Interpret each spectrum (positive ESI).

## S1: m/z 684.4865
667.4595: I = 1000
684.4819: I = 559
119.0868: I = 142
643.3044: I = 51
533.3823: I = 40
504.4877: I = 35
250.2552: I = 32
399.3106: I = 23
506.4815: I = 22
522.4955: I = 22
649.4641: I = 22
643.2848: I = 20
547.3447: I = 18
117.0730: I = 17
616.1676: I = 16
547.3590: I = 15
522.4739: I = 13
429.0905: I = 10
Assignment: Neutral losses: NH3 to 667.4595. Fragments with one fitting formula: 119.0868 C9H11+. Elutes at 342 s.

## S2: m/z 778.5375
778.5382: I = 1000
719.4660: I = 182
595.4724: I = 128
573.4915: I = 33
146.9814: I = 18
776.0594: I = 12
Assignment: Ion formula probably C42H78NNaO8P+. Elutes at 345 s.
Peak assignments: 146.9814 C2H5NaO4P+; 719.4660 C39H69NaO8P+ (loss of C3H9N); 778.5382 precursor

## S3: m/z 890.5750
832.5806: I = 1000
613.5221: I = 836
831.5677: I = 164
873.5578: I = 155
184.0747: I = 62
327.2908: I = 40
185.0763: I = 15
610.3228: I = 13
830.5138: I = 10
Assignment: Ion formula C46H85NO13P+; adduct and structure open. Elutes at 346 s.

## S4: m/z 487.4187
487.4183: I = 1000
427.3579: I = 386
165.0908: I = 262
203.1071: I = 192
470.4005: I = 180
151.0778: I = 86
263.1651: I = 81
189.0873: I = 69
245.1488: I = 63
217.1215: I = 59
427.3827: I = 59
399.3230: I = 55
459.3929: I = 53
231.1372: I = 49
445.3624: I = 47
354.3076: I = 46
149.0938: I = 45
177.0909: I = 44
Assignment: Ranked ion formulas (unconfirmed): C32H55O3+, score 0.32; C29H59O3S+, score 0.16. Elutes at 351 s.

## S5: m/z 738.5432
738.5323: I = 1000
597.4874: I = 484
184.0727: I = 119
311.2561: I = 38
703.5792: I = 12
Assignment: Tentatively the lipid PC O-34:5 (C42H76NO7P, [M+H]+). Elutes at 354 s.
Peak assignments: 184.0727 C5H15NO4P+; 311.2561 C19H35O3+

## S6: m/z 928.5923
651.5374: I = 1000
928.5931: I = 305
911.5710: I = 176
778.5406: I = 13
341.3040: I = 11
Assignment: Tentatively the lipid PI 40:6 (C49H83O13P, [M+NH4]+). Elutes at 358 s.
Peak assignments: 911.5710 C49H84O13P+ (loss of NH3); 928.5931 precursor

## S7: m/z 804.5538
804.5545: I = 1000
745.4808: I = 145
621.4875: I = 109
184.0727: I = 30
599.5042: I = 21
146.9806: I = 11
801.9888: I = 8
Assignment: Ion C44H80NNaO8P+, likely [M+Na]+ of C44H80NO8P; structure open. Likely class: Glycerophospholipids. Elutes at 360 s.
Peak assignments: 146.9806 C2H5NaO4P+; 745.4808 C41H71NaO8P+ (loss of C3H9N); 804.5545 precursor

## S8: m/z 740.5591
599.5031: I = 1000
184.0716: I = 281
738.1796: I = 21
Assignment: Ion formula probably C42H79NO7P+. Elutes at 365 s.
Peak assignments: 599.5031 C39H67O4+ (loss of C3H12NO3P)

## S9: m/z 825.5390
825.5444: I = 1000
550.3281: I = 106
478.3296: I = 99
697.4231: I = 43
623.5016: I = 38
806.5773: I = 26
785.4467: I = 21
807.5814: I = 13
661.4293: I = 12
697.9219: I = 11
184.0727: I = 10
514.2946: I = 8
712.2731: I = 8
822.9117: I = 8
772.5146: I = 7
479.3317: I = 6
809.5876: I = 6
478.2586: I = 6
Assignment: Ion formula probably C44H78N2O10P+. This scan alone may not settle the call. Elutes at 368 s.
Peak assignments: 184.0727 C5H15NO4P+; 478.2586 C22H41NO8P+; 478.3296 C24H49NO6P+; 514.2946 C26H45NO7P+; 550.3281 C30H49NO6P+; 772.5146 C41H75NO10P+ (loss of C3H3N); 825.5444 precursor

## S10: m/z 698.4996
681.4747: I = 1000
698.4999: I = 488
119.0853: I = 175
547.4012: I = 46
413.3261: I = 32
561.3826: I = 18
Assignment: Ion formula probably C42H68NO7+. Elutes at 372 s.
Chance of each structure for C42H64O7 [M+NH4]+: CCCCCCCCCCCCCCCCCC(=O)OCC(O)C1OC(c2ccc(C)c(C)c2)OC2COC(c3ccc(C)c(C)c3)OC21, p=0.14; not listed, p=0.86
Peak assignments: 119.0853 C9H11+; 547.4012 C33H55O6+ (loss of C9H13NO); 681.4747 C42H65O7+ (loss of NH3); 698.4999 precursor

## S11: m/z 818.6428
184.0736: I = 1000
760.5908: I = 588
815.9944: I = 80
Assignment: Ion formula probably C47H90NNaO6P+. Another ion of the same compound would help confirm this. Elutes at 396 s.

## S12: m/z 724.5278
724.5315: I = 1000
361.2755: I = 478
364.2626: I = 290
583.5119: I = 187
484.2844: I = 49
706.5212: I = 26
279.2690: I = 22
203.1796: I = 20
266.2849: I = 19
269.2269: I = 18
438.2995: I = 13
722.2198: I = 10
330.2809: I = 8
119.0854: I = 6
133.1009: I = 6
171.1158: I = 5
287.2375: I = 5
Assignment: Tentatively the lipid PE O-36:5 (C41H74NO7P, [M+H]+). Elutes at 406 s.
Peak assignments: 203.1796 C15H23+; 266.2849 C18H36N+; 279.2690 C19H35O+; 361.2755 C23H37O3+; 484.2844 C25H43NO6P+; 583.5119 C39H67O3+ (loss of C2H8NO4P); 706.5212 C41H73NO6P+ (loss of H2O); 724.5315 precursor

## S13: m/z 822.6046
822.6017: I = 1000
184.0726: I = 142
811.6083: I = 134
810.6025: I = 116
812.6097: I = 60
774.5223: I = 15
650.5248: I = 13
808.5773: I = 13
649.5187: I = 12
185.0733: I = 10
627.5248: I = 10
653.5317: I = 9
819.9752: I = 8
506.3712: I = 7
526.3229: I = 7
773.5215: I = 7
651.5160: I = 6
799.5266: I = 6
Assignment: Ion formula probably C47H85NO8P+. Elutes at 411 s.
Peak assignments: 184.0726 C5H15NO4P+; 649.5187 C36H74O7P+ (loss of C11H11NO); 822.6017 precursor

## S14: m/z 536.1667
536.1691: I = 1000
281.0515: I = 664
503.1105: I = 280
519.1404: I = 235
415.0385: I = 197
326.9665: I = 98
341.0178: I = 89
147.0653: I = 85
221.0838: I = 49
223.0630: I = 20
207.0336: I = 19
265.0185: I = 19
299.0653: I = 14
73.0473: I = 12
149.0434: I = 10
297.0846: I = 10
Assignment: Likely siloxane background ion. Elutes at 417 s.

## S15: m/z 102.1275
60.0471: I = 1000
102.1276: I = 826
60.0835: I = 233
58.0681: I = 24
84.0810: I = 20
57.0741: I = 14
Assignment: Ion formula probably C6H16N+. Elutes at 419 s.

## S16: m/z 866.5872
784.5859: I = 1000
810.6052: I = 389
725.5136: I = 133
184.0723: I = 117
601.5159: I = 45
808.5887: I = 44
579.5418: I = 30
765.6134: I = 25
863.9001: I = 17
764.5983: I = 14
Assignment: Tentatively the lipid PS 40:2 (C46H86NO10P, [M+Na]+). Another ion of the same compound would help confirm this. Elutes at 431 s.

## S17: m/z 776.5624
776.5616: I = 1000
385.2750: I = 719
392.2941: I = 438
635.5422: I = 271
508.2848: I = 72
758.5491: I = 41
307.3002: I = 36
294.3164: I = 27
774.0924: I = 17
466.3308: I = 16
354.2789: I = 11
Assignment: Tentatively the lipid PE O-40:7 (C45H78NO7P, [M+H]+). Elutes at 433 s.
Peak assignments: 307.3002 C21H39O+; 385.2750 C25H37O3+; 508.2848 C27H43NO6P+; 635.5422 C43H71O3+ (loss of C2H8NO4P); 758.5491 C45H77NO6P+ (loss of H2O); 776.5616 precursor

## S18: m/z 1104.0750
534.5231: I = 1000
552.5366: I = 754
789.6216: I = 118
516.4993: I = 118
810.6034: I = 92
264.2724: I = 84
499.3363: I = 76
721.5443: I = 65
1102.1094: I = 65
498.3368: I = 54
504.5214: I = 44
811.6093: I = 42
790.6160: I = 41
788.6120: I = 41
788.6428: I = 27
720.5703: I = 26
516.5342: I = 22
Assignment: Ion formula probably C70H139N2O6+. Much of the strong signal is not assigned to this ion. Elutes at 436 s.

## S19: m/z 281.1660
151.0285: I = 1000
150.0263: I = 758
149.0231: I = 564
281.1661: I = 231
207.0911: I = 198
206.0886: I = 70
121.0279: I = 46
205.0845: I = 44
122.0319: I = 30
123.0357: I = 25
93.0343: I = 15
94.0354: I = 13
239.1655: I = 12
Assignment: Ion formula probably C16H23O4+. What was isolated is the M+2 isotope of that ion. Elutes at 455 s.

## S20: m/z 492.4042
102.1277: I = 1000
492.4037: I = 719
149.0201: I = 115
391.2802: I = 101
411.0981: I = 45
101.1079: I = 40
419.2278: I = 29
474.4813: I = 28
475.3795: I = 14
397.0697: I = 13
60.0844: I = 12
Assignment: Ion formula probably C30H54NO4+. This scan alone may not settle the call. Elutes at 456 s.
Peak assignments: 102.1277 C6H16N+; 492.4037 precursor

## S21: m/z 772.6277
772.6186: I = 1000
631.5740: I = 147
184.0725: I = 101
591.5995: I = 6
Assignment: Ion formula C44H87NO7P+; adduct and structure open. This scan alone may not settle the call. Elutes at 456 s.

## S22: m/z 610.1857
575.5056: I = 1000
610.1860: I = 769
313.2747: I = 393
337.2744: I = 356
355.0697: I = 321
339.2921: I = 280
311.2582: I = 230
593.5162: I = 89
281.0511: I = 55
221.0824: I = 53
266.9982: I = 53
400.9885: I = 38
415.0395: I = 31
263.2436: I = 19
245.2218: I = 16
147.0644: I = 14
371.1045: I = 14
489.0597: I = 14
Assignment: Likely siloxane background ion. Elutes at 457 s.

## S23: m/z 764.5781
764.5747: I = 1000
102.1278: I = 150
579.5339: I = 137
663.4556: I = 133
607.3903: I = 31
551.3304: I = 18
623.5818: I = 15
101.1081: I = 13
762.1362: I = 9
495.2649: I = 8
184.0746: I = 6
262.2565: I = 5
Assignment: Fragments with one fitting formula: 102.1278 C6H16N+, 101.1081 C5H13N2+. Elutes at 459 s.

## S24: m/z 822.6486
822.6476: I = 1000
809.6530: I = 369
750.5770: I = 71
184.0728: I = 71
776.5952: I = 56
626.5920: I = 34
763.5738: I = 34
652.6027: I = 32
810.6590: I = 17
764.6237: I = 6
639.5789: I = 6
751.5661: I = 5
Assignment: Ion formula C46H89NNaO9+; adduct and structure open. Another ion of the same compound would help confirm this. Elutes at 463 s.

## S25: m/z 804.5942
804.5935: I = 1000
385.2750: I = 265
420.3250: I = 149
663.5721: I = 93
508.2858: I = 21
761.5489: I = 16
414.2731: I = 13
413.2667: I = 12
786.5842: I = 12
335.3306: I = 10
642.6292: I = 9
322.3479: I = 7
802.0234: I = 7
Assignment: Likely the lipid PE O-42:7 (C47H82NO7P, [M+H]+). Elutes at 465 s.
Peak assignments: 385.2750 C25H37O3+; 508.2858 C27H43NO6P+; 663.5721 C45H75O3+ (loss of C2H8NO4P); 761.5489 C45H78O7P+ (loss of C2H5N); 786.5842 C47H81NO6P+ (loss of H2O); 804.5935 precursor

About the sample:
Organism: Mus musculus
Sample: treatment: control diet; time: 24 weeks of age; material: plasma; strain: C57BL/6
Dataset: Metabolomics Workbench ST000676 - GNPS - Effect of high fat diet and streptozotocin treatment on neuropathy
